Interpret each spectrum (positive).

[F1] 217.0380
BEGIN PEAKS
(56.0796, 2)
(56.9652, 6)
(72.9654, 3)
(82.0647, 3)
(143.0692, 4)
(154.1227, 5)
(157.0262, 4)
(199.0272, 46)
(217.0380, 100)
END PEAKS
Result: Reads as metal adduct ion. RT = 109 s

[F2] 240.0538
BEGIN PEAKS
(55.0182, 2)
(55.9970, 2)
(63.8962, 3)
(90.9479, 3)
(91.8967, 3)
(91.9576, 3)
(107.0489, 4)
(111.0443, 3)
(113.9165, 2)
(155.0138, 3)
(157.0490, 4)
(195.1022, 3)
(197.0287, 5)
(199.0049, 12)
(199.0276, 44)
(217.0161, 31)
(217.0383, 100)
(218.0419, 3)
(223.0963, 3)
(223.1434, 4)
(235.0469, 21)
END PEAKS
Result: Reads as metal adduct ion. RT = 111 s

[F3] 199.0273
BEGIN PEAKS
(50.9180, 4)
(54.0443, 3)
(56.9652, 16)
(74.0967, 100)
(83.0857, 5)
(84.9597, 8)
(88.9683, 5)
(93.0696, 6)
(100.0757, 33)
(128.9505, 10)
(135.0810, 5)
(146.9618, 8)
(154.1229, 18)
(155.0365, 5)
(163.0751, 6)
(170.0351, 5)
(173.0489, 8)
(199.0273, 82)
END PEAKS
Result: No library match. Formula: undetermined. RT = 111 s

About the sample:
Acquired on: Q Exactive
Study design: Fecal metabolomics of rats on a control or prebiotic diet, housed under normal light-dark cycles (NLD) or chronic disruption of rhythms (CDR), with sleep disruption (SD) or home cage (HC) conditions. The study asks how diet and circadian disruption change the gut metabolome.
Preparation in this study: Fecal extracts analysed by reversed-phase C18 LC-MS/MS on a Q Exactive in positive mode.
Run details: run type: medium control
Data set: ONR Primary - Rat - fecal
Accession: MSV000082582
